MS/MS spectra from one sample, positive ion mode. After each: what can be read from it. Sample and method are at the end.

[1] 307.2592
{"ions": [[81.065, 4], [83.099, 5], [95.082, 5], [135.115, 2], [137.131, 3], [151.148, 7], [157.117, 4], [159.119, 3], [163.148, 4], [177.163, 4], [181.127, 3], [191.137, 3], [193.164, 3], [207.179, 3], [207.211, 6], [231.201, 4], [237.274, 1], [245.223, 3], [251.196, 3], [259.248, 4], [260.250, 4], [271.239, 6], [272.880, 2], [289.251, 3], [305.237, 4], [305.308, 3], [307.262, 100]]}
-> Composition C20H35O2+; not identified further. A better scan would help confirm this. Retention time: 7.6 min.

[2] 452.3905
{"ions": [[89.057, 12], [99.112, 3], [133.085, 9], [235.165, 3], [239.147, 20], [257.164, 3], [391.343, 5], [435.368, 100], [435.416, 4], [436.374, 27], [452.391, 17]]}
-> Ion C24H54NO6+, likely [M+NH4]+ of C24H50O6; structure open. Likely class: Organooxygen compounds. A better scan would help confirm this. Estimated probability 0.90. Retention time: 7.4 min.
Assigned peaks: 452.391 = precursor; 435.368 = C24H51O6+ loss of NH3; 391.343 = C22H47O5+ loss of C2H7NO; 239.147 = C10H23O6+
Structure candidates for C24H50O6 [M+NH4]+, most likely first: CCCCCCCCCCCCCCOCCOCCOCCOCCOCCO, p=42%; other, p=58%

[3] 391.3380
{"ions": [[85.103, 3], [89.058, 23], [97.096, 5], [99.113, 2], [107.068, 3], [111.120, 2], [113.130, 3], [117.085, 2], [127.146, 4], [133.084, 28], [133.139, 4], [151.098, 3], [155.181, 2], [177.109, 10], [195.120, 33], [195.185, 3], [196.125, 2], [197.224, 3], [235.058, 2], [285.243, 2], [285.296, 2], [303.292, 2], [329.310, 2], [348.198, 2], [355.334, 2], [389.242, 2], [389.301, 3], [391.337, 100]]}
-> Best ion formula, uncertain: C22H47O5+. May be an in-source fragment. Retention time: 7.4 min.

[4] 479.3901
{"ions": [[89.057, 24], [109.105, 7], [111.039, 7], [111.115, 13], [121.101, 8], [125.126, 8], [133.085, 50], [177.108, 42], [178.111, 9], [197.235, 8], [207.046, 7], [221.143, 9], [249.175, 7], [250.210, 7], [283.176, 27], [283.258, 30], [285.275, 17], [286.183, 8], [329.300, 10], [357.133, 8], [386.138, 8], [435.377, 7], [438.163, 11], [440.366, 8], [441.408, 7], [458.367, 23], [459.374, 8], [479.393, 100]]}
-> Best ion formula, uncertain: C26H55O7+. A better scan would help confirm this. Retention time: 7.4 min.

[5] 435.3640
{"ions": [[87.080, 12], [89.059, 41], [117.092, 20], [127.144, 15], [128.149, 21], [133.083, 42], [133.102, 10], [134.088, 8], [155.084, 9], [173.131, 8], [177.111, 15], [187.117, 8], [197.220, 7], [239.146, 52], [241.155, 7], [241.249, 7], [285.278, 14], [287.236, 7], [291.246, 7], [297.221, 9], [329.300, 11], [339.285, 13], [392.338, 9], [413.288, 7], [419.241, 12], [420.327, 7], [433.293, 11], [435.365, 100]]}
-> Best ion formula, uncertain: C24H51O6+. A better scan would help confirm this. Retention time: 7.4 min.

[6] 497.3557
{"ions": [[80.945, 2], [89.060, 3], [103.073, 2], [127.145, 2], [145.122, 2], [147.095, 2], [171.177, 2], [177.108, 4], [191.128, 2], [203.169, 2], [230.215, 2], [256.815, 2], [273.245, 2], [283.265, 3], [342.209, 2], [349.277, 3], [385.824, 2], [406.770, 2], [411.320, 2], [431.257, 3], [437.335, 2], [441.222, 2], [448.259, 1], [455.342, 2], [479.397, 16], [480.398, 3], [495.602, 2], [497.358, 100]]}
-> Best ion formula, uncertain: C30H50NaO4+. Another ion of the same compound would help confirm this. Retention time: 7.4 min.

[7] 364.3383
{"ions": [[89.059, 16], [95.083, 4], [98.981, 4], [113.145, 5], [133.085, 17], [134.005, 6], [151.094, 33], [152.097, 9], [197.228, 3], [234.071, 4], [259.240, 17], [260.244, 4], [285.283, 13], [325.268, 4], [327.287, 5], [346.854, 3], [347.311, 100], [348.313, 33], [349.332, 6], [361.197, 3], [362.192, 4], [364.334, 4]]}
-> Best ion formula, uncertain: C20H46NO4+. Another ion of the same compound would help confirm this. Retention time: 7.4 min.

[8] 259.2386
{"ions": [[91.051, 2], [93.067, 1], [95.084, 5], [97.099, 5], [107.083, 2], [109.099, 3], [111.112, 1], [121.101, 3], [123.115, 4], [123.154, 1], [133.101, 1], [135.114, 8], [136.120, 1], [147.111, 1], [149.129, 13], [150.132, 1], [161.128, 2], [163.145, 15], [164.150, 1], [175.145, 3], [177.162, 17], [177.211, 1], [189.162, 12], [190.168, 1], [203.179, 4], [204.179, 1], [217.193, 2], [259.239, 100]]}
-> Composition C19H31+; not identified further. A better scan would help confirm this. Retention time: 7.3 min.

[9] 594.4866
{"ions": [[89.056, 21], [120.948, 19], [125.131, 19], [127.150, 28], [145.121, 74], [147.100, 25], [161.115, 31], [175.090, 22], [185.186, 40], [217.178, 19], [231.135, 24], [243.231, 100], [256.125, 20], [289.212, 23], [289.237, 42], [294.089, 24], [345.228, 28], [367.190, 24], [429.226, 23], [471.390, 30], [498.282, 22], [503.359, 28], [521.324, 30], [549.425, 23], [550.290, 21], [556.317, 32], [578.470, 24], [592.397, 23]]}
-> Best ion formula, uncertain: C32H68NO8+. A better scan would help confirm this. Much of the strong signal is not assigned to this ion. Retention time: 7.5 min.

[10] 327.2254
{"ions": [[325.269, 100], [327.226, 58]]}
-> Best ion formula, uncertain: C20H32NaO2+. Another ion of the same compound would help confirm this. Much of the strong signal is not assigned to this ion. Retention time: 7.4 min.

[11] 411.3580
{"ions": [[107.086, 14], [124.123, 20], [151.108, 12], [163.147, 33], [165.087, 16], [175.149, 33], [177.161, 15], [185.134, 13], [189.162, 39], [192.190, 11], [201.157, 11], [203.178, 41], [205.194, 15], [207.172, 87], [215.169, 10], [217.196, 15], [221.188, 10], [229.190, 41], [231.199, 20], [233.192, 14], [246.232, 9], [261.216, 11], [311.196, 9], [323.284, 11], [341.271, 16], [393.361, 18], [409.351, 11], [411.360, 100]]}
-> Best ion formula, uncertain: C29H47O+. A better scan would help confirm this. Estimated probability 0.82. Retention time: 7.6 min.
Assigned peaks: 411.360 = precursor; 233.192 = C16H25O+; 221.188 = C15H25O+; 217.196 = C16H25+; 207.172 = C14H23O+; 205.194 = C15H25+; 203.178 = C15H23+; 189.162 = C14H21+; 185.134 = C14H17+; 175.149 = C13H19+; 163.147 = C12H19+; 107.086 = C8H11+

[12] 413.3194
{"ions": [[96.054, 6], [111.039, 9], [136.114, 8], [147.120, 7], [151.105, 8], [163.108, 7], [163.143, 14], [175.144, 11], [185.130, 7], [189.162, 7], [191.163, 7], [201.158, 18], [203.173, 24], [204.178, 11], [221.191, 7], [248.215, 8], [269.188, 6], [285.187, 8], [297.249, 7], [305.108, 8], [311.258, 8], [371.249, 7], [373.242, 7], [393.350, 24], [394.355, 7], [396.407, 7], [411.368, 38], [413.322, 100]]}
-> Best ion formula, uncertain: C22H46NaO5+. Another ion of the same compound would help confirm this. Much of the strong signal is not assigned to this ion. Retention time: 7.4 min.

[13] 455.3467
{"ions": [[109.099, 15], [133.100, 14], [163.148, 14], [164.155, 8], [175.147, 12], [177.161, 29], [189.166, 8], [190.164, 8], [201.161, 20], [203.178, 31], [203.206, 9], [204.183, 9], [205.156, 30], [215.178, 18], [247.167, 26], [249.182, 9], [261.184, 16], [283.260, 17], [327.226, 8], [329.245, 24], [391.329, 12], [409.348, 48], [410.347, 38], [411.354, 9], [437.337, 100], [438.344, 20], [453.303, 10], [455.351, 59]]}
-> Composition C30H47O3+; not identified further. A better scan would help confirm this. Estimated probability 0.97. Retention time: 7.5 min.
Assigned peaks: 455.351 = precursor; 437.337 = C30H45O2+ loss of H2O; 409.348 = C29H45O+ loss of CH2O2; 329.245 = C22H33O2+; 283.260 = C18H35O2+; 261.184 = C17H25O2+; 249.182 = C16H25O2+; 247.167 = C16H23O2+; 215.178 = C16H23+; 205.156 = C14H21O+; 203.178 = C15H23+; 201.161 = C15H21+; 175.147 = C13H19+; 163.148 = C12H19+; 133.100 = C10H13+; 109.099 = C8H13+
Structure candidates, most likely first: Hederagenin, CC1(C)CCC2(C(=O)O)CCC3(C)C(=CCC4C5(C)CCC(O)C(C)(CO)C5CCC43C)C2C1 as [M+H-H2O]+, p=9%; oleanonic acid, CC1(C)CCC2(C(=O)O)CCC3(C)C(=CCC4C5(C)CCC(=O)C(C)(C)C5CCC43C)C2C1 as [M+H]+, p=6%; Abruslactone A, CC12CC(OC1=O)C1(C)CCC3(C)C(=CCC4C5(C)CCC(O)C(C)(C)C5CCC43C)C1C2 as [M+H]+, p=5%; other, p=80%

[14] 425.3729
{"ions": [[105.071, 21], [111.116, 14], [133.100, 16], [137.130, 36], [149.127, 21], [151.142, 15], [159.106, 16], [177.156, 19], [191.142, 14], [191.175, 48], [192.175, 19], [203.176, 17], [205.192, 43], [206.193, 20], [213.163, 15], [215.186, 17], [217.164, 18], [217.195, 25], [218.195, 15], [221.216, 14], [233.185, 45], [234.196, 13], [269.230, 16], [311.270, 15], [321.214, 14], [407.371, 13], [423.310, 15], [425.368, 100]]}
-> Fragments with one fitting formula: 111.116 C8H15+. Ranked ion formulas (unconfirmed): C25H49N2O3+ 0.19. Retention time: 7.5 min.

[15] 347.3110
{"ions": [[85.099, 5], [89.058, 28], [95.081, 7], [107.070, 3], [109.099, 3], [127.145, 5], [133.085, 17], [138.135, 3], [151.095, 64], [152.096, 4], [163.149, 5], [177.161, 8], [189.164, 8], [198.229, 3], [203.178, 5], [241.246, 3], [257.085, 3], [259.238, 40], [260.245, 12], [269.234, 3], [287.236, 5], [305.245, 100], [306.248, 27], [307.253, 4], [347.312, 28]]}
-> Best ion formula, uncertain: C20H43O4+. A better scan would help confirm this. Much of the strong signal is not assigned to this ion. Retention time: 7.4 min.

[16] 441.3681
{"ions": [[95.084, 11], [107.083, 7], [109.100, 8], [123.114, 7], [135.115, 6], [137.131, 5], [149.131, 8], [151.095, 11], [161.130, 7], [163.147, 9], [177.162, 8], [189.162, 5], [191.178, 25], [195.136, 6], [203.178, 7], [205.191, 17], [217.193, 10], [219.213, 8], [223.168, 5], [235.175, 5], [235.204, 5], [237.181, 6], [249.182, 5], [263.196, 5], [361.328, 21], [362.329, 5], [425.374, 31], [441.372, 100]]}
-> Ion C30H49O2+, likely [M+H]+ of C30H48O2; structure open. A better scan would help confirm this. Estimated probability 0.81. Retention time: 7.5 min.
Assigned peaks: 441.372 = precursor; 249.182 = C16H25O2+; 235.204 = C16H27O+; 223.168 = C14H23O2+; 219.213 = C16H27+; 217.193 = C16H25+; 203.178 = C15H23+; 195.136 = C12H19O2+; 191.178 = C14H23+; 189.162 = C14H21+; 177.162 = C13H21+; 163.147 = C12H19+; 149.131 = C11H17+; 137.131 = C10H17+; 135.115 = C10H15+; 109.100 = C8H13+; 95.084 = C7H11+

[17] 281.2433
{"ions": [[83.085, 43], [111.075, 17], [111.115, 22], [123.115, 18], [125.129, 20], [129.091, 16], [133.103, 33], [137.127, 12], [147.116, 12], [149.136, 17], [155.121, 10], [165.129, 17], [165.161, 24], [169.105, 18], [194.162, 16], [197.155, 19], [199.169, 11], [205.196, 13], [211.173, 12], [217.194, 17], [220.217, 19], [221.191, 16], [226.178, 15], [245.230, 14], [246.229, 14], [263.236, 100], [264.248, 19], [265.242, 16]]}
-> Fragments with one fitting formula: 111.115 C8H15+. Retention time: 7.4 min.

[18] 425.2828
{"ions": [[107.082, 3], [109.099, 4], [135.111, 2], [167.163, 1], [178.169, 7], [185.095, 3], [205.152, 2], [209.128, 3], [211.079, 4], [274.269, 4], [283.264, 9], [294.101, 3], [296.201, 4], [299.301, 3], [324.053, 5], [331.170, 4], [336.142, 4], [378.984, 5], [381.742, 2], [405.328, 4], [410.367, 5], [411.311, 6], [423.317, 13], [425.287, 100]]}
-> Best ion formula, uncertain: C22H42NaO6+. Another ion of the same compound would help confirm this. Retention time: 7.5 min.

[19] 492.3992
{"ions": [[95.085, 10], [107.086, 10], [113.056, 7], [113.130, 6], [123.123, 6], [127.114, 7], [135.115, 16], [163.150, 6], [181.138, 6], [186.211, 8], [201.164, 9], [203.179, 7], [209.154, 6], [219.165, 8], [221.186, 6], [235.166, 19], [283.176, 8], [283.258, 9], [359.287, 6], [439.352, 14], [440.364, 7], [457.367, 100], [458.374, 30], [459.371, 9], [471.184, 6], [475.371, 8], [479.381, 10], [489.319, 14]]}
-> Best ion formula, uncertain: C30H54NO4+. A better scan would help confirm this. Estimated probability 0.79. Retention time: 7.4 min.
Assigned peaks: 457.367 = C30H49O3+ loss of H2O + NH3; 439.352 = C30H47O2+ loss of 2 H2O + NH3; 235.166 = C15H23O2+; 209.154 = C13H21O2+; 203.179 = C15H23+; 201.164 = C15H21+; 107.086 = C8H11+; 95.085 = C7H11+
Structure candidates for C30H50O4 [M+NH4]+, most likely first: Bryodulcosigenin, CC(CCC(O)C(C)(C)O)C1CCC2(C)C3CC=C4C(CCC(O)C4(C)C)C3(C)C(=O)CC12C, p=11%; other, p=89%

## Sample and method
Species: Homo sapiens
MS platform: maXis
Preparation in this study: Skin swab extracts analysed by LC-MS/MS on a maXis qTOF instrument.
Run details: material: skin swab extract
Study: skin swabs
Tags: skin swabs, lesions
